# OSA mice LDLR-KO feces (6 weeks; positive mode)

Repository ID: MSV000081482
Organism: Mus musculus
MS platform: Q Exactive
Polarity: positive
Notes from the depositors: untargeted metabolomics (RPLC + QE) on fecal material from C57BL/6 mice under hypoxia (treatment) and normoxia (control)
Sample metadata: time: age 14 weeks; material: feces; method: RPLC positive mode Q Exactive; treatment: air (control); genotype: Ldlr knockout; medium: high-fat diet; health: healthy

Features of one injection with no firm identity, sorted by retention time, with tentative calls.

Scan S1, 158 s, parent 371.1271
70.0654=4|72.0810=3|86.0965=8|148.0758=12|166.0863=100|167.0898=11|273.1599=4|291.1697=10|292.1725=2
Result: Fragments with one fitting formula: 86.0965 C5H12N+. Tentative formulas, best first: C16H23N2O6S+ (89% of fragment height). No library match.

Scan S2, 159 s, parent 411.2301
70.0654=22 C4H8N+|72.0810=12 C4H10N+|84.0445=3|84.0809=5 C5H10N+|86.0965=32 C5H12N+|87.1004=2|102.0560=2|107.0492=18 C7H7O+|108.0807=6 C7H10N+|110.0714=4|116.0706=4|120.0809=21 C8H10N+|121.0858=2|126.0223=4|129.1038=3|132.1037=2|136.0761=6 C8H10NO+|138.0916=48 C8H12NO+|139.0951=4|150.0931=2|166.0884=2|168.1019=29 C9H14NO2+|169.1071=3|177.1028=3|180.1020=100 C10H14NO2+|181.1055=11|214.1260=5|233.1649=3|274.1432=47 C16H20NO3+|275.1465=10|305.1844=5 C17H25N2O3+|411.2336=5
Result: Ion C24H31N2O4+, likely [M+H]+ of C24H30N2O4; structure open. This scan alone may not settle the call. Estimated probability 0.72.

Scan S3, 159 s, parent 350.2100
70.0654=12 C4H8N+|72.0810=10 C4H10N+|84.0446=4|86.0965=92 C5H12N+|87.0998=7|95.0856=4|107.0856=4 C8H11+|109.1010=4 C8H13+|116.0705=3|119.0856=3|120.0809=100 C8H10N+|121.0845=5|126.0220=7|131.0856=3|132.1022=7 C6H14NO2+|136.0757=3|145.1011=6 C11H13+|147.1170=4 C11H15+|157.1335=77 C8H17N2O+|158.1374=8|164.0704=8 C9H10NO2+|166.0862=16 C9H12NO2+|182.0809=3|185.1288=26 C9H17N2O2+|188.0707=32 C11H10NO2+|191.1185=10 C11H15N2O+|196.0975=4 C10H14NO3+|199.0754=4|205.0973=20 C11H13N2O2+|211.1481=4|219.1127=6 C12H15N2O2+|269.1886=7|287.1988=5|305.2096=4|315.1937=4|333.2052=4
Result: [M+H]+ of C18H27N3O4; a weak lead is Ala-Leu-Phe, CC(C)CC(NC(=O)C(C)N)C(=O)NC(Cc1ccccc1)C(=O)O or something close to it. Likely class: Polypeptides. Estimated probability 0.53.
Possible structures for C18H27N3O4 [M+H]+ (probability): 40% Ala-Leu-Phe, CC(C)CC(NC(=O)C(C)N)C(=O)NC(Cc1ccccc1)C(=O)O | 4% Ala-Ile-Phe, CCC(C)C(NC(=O)C(C)N)C(=O)NC(Cc1ccccc1)C(=O)O | 3% Ala-Phe-Leu, CC(C)CC(NC(=O)C(Cc1ccccc1)NC(=O)C(C)N)C(=O)O | 53% not listed

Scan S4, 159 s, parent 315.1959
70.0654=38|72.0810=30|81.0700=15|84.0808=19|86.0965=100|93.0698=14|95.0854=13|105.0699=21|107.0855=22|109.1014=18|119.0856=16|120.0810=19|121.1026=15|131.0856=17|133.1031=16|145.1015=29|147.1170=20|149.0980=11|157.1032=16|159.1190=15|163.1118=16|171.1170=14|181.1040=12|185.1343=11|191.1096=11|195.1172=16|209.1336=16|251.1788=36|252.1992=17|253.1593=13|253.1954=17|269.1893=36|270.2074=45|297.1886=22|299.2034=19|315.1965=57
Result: Mass differences fit CH2O2 + H2O to 251.1788. Fragments with one fitting formula: 171.1170 C13H15+, 147.1170 C11H15+, 145.1015 C11H13+, 131.0856 C10H11+, 120.0810 C8H10N+, 119.0856 C9H11+, 109.1014 C8H13+, 107.0855 C8H11+, 105.0699 C8H9+, 95.0854 C7H11+, 93.0698 C7H9+, 86.0965 C5H12N+, 84.0808 C5H10N+, 81.0700 C6H9+, 72.0810 C4H10N+, 70.0654 C4H8N+. Formula: undetermined. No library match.

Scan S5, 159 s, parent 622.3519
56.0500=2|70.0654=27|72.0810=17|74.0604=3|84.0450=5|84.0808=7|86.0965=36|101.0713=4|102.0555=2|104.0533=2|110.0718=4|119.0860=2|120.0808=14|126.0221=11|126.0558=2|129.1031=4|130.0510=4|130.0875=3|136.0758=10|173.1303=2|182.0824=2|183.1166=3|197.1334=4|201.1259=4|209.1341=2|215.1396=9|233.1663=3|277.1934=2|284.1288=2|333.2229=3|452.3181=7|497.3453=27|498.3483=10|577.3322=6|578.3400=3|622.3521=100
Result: Mass differences fit CH3NO to 577.3322. Fragments with one fitting formula: 129.1031 C6H13N2O+, 120.0808 C8H10N+, 102.0555 C4H8NO2+, 101.0713 C4H9N2O+, 86.0965 C5H12N+, 84.0808 C5H10N+, 84.0450 C4H6NO+, 74.0604 C3H8NO+, 72.0810 C4H10N+, 70.0654 C4H8N+. Formula: undetermined. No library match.

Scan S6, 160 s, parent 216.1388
56.9652=5|70.0659=3|72.0810=7 C4H10N+|111.0453=3|155.0708=5|173.0820=7|188.1074=11 C12H14NO+ (loss of C2H4)|201.1150=79 C13H15NO+•|202.1185=14|216.1383=100 C14H18NO+ (precursor)
Result: Ion C14H18NO+, likely [M+H]+ of C14H17NO; structure open. Estimated probability 0.89.
Possible structures for C14H17NO [M+H]+ (probability): 6% 6-methoxy-4a-methyl-1,2,3,4-tetrahydrocarbazole, COc1ccc2c(c1)C1(C)CCCCC1=N2 | 5% 7-methoxy-9-methyl-1,2,3,4-tetrahydrocarbazole, COc1ccc2c3c(n(C)c2c1)CCCC3 | 5% 8-methoxy-5-methyl-2,3,4,9-tetrahydro-1H-carbazole, COc1ccc(C)c2c3c([nH]c12)CCCC3 | 4% COc1cc2c3c(c1)c(C)c(C)n3CCC2 | 4% 8-methoxy-9-methyl-1,2,3,4-tetrahydrocarbazole, COc1cccc2c3c(n(C)c12)CCCC3 | 76% not listed

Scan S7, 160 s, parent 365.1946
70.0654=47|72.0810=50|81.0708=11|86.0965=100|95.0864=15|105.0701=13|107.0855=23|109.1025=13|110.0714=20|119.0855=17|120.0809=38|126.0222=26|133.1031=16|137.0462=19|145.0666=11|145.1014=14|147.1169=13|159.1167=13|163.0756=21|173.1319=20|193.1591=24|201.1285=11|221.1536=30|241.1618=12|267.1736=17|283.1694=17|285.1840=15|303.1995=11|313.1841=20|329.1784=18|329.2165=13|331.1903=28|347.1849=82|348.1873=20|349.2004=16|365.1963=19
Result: Mass differences fit H2O to 347.1849. Fragments with one fitting formula: 173.1319 C13H17+, 159.1167 C12H15+, 147.1169 C11H15+, 145.1014 C11H13+, 120.0809 C8H10N+, 119.0855 C9H11+, 107.0855 C8H11+, 105.0701 C8H9+, 95.0864 C7H11+, 86.0965 C5H12N+, 81.0708 C6H9+, 72.0810 C4H10N+, 70.0654 C4H8N+. Formula: undetermined. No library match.

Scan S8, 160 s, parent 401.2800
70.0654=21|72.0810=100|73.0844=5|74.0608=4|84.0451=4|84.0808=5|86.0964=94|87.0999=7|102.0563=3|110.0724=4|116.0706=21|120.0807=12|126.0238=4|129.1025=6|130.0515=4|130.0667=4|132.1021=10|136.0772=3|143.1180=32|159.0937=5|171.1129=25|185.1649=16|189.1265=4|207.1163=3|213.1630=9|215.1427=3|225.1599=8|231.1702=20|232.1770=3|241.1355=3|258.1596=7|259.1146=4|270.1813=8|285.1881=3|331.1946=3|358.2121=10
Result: Fragments with one fitting formula: 120.0807 C8H10N+, 116.0706 C5H10NO2+, 86.0964 C5H12N+, 84.0808 C5H10N+, 72.0810 C4H10N+, 70.0654 C4H8N+. Tentative formulas, best first: C24H37N2O3+ (81% of fragment height). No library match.
